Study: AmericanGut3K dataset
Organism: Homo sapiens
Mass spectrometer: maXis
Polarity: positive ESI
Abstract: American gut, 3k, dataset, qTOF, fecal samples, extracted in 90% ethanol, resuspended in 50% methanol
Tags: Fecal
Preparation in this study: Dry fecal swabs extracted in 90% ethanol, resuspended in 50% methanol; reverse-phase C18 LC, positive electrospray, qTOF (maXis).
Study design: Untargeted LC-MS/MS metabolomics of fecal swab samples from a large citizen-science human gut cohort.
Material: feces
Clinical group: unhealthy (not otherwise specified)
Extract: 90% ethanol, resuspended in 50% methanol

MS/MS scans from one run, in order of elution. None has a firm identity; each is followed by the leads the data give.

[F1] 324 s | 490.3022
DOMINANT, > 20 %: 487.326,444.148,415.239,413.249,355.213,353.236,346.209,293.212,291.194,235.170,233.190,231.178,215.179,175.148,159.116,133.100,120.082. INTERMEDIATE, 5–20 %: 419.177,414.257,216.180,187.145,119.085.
Best ion formula, uncertain: C24H44NO9+. This scan alone may not settle the call.

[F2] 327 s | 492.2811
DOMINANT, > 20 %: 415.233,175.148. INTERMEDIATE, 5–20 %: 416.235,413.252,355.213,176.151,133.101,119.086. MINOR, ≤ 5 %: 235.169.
Likely formula C23H38O10 ([M+NH4]+, ion C23H42NO10+). Class: Carboxylic acids and derivatives.
Annotated peaks: 119.086 = C9H11+; 175.148 = C13H19+; 235.169 = C15H23O2+; 413.252 = C22H37O7+ (CH5NO3 lost); 415.233 = C21H35O8+ (C2H7NO2 lost)
Chance of each structure for C23H38O10 [M+NH4]+: 0.09 (4,6,7,9-tetraacetyloxy-5-propyldecan-2-yl) acetate, CCCC(C(CC(C)OC(C)=O)OC(C)=O)C(OC(C)=O)C(CC(C)OC(C)=O)OC(C)=O; 0.05 CCCC(CC(CC(CC(CC(C)OC(C)=O)OC(C)=O)OC(C)=O)OC(C)=O)OC(C)=O (in silico); 0.86 something else

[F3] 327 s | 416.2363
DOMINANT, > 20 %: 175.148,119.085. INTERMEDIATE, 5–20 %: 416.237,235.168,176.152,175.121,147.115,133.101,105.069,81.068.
Tentatively Cc1cc(C(C)(C)C)cc(C)c1CN1CCN(c2ccc(S(N)(=O)=O)cc2)CC1 (C23H33N3O2S, [M+H]+).
Annotated peaks: 119.085 = C9H11+; 175.148 = C13H19+; 416.237 = C23H34N3O2S+ precursor
Chance of each structure for C23H33N3O2S [M+H]+: 0.52 Cc1cc(C(C)(C)C)cc(C)c1CN1CCN(c2ccc(S(N)(=O)=O)cc2)CC1; 0.48 something else

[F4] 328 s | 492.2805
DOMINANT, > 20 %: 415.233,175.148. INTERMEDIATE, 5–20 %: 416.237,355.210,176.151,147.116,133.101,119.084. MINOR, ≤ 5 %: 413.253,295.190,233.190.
Likely formula C23H38O10 ([M+NH4]+, ion C23H42NO10+). Class: Carboxylic acids and derivatives.
Annotated peaks: 119.084 = C9H11+; 147.116 = C11H15+; 175.148 = C13H19+; 233.190 = C16H25O+; 295.190 = C17H27O4+; 355.210 = C19H31O6+; 413.253 = C22H37O7+ (CH5NO3 lost); 415.233 = C21H35O8+ (C2H7NO2 lost)
Chance of each structure for C23H38O10 [M+NH4]+: 0.09 (4,6,7,9-tetraacetyloxy-5-propyldecan-2-yl) acetate, CCCC(C(CC(C)OC(C)=O)OC(C)=O)C(OC(C)=O)C(CC(C)OC(C)=O)OC(C)=O; 0.05 CCCC(CC(CC(CC(CC(C)OC(C)=O)OC(C)=O)OC(C)=O)OC(C)=O)OC(C)=O (in silico); 0.86 something else

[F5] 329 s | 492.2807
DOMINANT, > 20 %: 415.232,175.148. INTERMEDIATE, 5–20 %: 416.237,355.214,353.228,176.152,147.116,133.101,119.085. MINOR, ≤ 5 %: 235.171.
Likely formula C23H38O10 ([M+NH4]+, ion C23H42NO10+). Class: Carboxylic acids and derivatives.
Annotated peaks: 119.085 = C9H11+; 147.116 = C11H15+; 175.148 = C13H19+; 415.232 = C21H35O8+ (C2H7NO2 lost)
Chance of each structure for C23H38O10 [M+NH4]+: 0.09 (4,6,7,9-tetraacetyloxy-5-propyldecan-2-yl) acetate, CCCC(C(CC(C)OC(C)=O)OC(C)=O)C(OC(C)=O)C(CC(C)OC(C)=O)OC(C)=O; 0.05 CCCC(CC(CC(CC(CC(C)OC(C)=O)OC(C)=O)OC(C)=O)OC(C)=O)OC(C)=O (in silico); 0.86 something else

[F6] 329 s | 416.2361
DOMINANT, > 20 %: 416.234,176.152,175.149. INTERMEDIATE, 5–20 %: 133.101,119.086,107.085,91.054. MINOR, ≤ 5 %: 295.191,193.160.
Tentatively Cc1cc(C(C)(C)C)cc(C)c1CN1CCN(c2ccc(S(N)(=O)=O)cc2)CC1 (C23H33N3O2S, [M+H]+).
Annotated peaks: 91.054 = C7H7+; 107.085 = C8H11+; 119.086 = C9H11+; 175.149 = C13H19+; 416.234 = C23H34N3O2S+ precursor
Chance of each structure for C23H33N3O2S [M+H]+: 0.52 Cc1cc(C(C)(C)C)cc(C)c1CN1CCN(c2ccc(S(N)(=O)=O)cc2)CC1; 0.48 something else

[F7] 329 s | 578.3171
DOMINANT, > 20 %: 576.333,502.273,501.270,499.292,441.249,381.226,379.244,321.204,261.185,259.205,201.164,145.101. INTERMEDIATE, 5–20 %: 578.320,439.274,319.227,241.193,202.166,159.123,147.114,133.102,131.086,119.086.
Best ion formula, uncertain: C27H48NO12+. This scan alone may not settle the call.
Annotated peaks: 119.086 = C9H11+; 131.086 = C10H11+; 145.101 = C11H13+; 201.164 = C15H21+; 259.205 = C18H27O+; 261.185 = C17H25O2+; 319.227 = C20H31O3+; 321.204 = C19H29O4+; 381.226 = C21H33O6+; 441.249 = C23H37O8+; 499.292 = C26H43O9+ (CH5NO3 lost); 501.270 = C25H41O10+ (C2H7NO2 lost); 578.320 = C27H48NO12+ precursor
Chance of each structure for C27H44O12 [M+NH4]+: 0.06 CC(C)C1CCC(COC2OC(CO)C(O)C(O)C2O)=C2CCC(COC3OC(CO)C(O)C(O)C3O)=CC21; 0.06 CC1=CC2C(=C(COC3OC(CO)C(O)C(O)C3O)CCC2C(C)COC2OC(CO)C(O)C(O)C2O)CC1; 0.88 something else

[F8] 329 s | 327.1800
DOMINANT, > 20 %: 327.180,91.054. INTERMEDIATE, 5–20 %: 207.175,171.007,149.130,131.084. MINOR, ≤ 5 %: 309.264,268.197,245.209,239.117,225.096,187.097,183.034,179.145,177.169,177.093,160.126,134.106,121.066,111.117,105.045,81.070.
By mass alone: 111.117 C8H15+, 91.054 C7H7+, 81.070 C6H9+.

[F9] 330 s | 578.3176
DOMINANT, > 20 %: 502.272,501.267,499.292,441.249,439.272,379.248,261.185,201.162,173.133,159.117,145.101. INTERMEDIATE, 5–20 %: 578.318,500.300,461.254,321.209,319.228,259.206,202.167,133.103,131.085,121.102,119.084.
Best ion formula, uncertain: C27H48NO12+. This scan alone may not settle the call.
Annotated peaks: 121.102 = C9H13+; 131.085 = C10H11+; 145.101 = C11H13+; 159.117 = C12H15+; 201.162 = C15H21+; 259.206 = C18H27O+; 261.185 = C17H25O2+; 379.248 = C22H35O5+; 441.249 = C23H37O8+; 461.254 = C26H37O7+; 499.292 = C26H43O9+ (CH5NO3 lost); 500.300 = C26H44O9+•; 501.267 = C25H41O10+ (C2H7NO2 lost); 578.318 = C27H48NO12+ precursor
Chance of each structure for C27H44O12 [M+NH4]+: 0.06 CC(C)C1CCC(COC2OC(CO)C(O)C(O)C2O)=C2CCC(COC3OC(CO)C(O)C(O)C3O)=CC21; 0.06 CC1=CC2C(=C(COC3OC(CO)C(O)C(O)C3O)CCC2C(C)COC2OC(CO)C(O)C(O)C2O)CC1; 0.88 something else

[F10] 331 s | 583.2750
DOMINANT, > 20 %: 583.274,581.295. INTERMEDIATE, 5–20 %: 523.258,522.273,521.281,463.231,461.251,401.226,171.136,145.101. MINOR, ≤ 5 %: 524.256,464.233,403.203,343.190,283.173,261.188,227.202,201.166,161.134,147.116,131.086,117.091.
Best ion formula, uncertain: C27H44NaO12+. This scan alone may not settle the call.

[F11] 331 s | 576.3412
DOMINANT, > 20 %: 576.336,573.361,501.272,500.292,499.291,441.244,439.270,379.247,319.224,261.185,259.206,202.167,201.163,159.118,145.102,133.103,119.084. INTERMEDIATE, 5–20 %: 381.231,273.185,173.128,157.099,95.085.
By mass alone: 145.102 C11H13+, 95.085 C7H11+.

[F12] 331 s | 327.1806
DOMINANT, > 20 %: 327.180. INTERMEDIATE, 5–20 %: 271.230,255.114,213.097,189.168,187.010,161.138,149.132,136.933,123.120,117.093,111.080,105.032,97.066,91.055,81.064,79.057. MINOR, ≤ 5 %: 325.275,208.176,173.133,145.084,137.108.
By mass alone: 173.133 C13H17+, 149.132 C11H17+, 91.055 C7H7+.

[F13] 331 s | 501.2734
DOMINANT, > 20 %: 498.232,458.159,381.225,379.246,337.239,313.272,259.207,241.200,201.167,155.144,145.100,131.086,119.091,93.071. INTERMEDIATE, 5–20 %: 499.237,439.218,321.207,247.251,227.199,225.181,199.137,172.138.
Losses from the precursor: C6H12O6 to 321.207. By mass alone: 93.071 C7H9+.

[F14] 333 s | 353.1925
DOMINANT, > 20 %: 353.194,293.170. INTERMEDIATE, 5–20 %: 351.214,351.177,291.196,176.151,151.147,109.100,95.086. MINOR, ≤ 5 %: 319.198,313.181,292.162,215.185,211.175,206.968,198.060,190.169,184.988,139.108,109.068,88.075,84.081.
Losses from the precursor: C2H4O2 to 293.170. By mass alone: 151.147 C11H19+, 95.086 C7H11+, 88.075 C4H10NO+, 84.081 C5H10N+.

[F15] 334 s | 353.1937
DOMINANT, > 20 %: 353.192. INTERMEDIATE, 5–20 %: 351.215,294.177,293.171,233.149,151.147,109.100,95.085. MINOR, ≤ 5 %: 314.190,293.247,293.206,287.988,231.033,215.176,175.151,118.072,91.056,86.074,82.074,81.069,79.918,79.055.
Composition C17H30NaO6+; not identified further. This scan alone may not settle the call.

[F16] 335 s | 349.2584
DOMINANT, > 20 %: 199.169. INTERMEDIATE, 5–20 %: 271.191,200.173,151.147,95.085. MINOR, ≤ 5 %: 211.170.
Likely 2-[2-[2-(2-hydroxyethoxy)ethoxy]ethoxy]ethyl decanoate, CCCCCCCCCC(=O)OCCOCCOCCOCCO (C18H36O6, [M+H]+). Class: Fatty Acyls.
Annotated peaks: 95.085 = C7H11+; 151.147 = C11H19+; 199.169 = C12H23O2+ (piece *CCOC(=O)CCCCCCCCC); 271.191 = C15H27O4+ (C3H10O2 lost)
Chance of each structure for C18H36O6 [M+H]+: 0.71 2-[2-[2-(2-hydroxyethoxy)ethoxy]ethoxy]ethyl decanoate, CCCCCCCCCC(=O)OCCOCCOCCOCCO; 0.29 something else

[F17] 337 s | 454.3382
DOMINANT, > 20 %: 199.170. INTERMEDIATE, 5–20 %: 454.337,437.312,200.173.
Likely CCCCCCCCCC(=O)OCCOCCOCCOCCOCCOCCO (C22H44O8, [M+NH4]+). Class: Fatty Acyls.
Annotated peaks: 199.170 = C12H23O2+ (piece *CCOC(=O)CCCCCCCCC); 437.312 = C22H45O8+ (NH3 lost); 454.337 = C22H48NO8+ precursor
Chance of each structure for C22H44O8 [M+NH4]+: 0.77 CCCCCCCCCC(=O)OCCOCCOCCOCCOCCOCCO; 0.23 something else

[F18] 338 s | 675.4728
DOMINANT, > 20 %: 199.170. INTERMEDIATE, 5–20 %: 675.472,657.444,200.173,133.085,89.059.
Tentatively CCCCCCCCCC(=O)OCCOCCOCCOCCOCCOCCOCCOCCOCCOCCOCCO (C32H64O13, [M+NH4]+). Class: Fatty Acyls. What was isolated is the M+1 isotope of that ion.

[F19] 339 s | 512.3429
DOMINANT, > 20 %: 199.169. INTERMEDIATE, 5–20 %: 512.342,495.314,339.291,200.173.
Tentatively CCCCCCCCCC(=O)OCCOCCOCCOCCOCCOCCOCC(=O)O (C24H46O10, [M+NH4]+).
Annotated peaks: 199.169 = C12H23O2+; 495.314 = C24H47O10+ (NH3 lost); 512.342 = C24H50NO10+ precursor
Chance of each structure for C24H46O10 [M+NH4]+: 0.61 CCCCCCCCCC(=O)OCCOCCOCCOCCOCCOCCOCC(=O)O; 0.39 something else

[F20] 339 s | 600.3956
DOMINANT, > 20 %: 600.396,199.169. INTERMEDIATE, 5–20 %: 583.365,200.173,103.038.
Likely CCCCCCCCCC(=O)OCCOCCOCCOCCOCCOCCOCCOCCOCC(=O)O (C28H54O12, [M+NH4]+).
Annotated peaks: 103.038 = C4H7O3+ (piece *CCOCC(=O)O); 199.169 = C12H23O2+ (piece *CCOC(=O)CCCCCCCCC); 583.365 = C28H55O12+ (NH3 lost); 600.396 = C28H58NO12+ precursor
Chance of each structure for C28H54O12 [M+NH4]+: 0.79 CCCCCCCCCC(=O)OCCOCCOCCOCCOCCOCCOCCOCCOCC(=O)O; 0.21 something else

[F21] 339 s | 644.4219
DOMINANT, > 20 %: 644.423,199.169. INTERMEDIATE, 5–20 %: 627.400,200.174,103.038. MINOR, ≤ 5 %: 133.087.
Likely CCCCCCCCCC(=O)OCCOCCOCCOCCOCCOCCOCCOCCOCCOCC(=O)O (C30H58O13, [M+NH4]+). Class: Carboxylic acids and derivatives.
Annotated peaks: 103.038 = C4H7O3+ (piece *CCOCC(=O)O); 199.169 = C12H23O2+ (piece *CCOC(=O)CCCCCCCCC); 644.423 = C30H62NO13+ precursor
Chance of each structure for C30H58O13 [M+NH4]+: 0.76 CCCCCCCCCC(=O)OCCOCCOCCOCCOCCOCCOCCOCCOCCOCC(=O)O; 0.24 something else

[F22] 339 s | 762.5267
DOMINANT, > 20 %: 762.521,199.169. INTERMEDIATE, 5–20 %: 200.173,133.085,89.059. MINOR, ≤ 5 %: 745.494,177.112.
Likely CCCCCCCCCC(=O)OCCOCCOCCOCCOCCOCCOCCOCCOCCOCCOCCOCCOCCO (C36H72O15, [M+NH4]+). Class: Fatty Acyls.
Annotated peaks: 89.059 = C4H9O2+ (piece *CCOCCO); 199.169 = C12H23O2+ (piece *CCOC(=O)CCCCCCCCC); 745.494 = C36H73O15+ (NH3 lost); 762.521 = C36H76NO15+ precursor
Chance of each structure for C36H72O15 [M+NH4]+: 0.73 CCCCCCCCCC(=O)OCCOCCOCCOCCOCCOCCOCCOCCOCCOCCOCCOCCOCCO; 0.27 something else
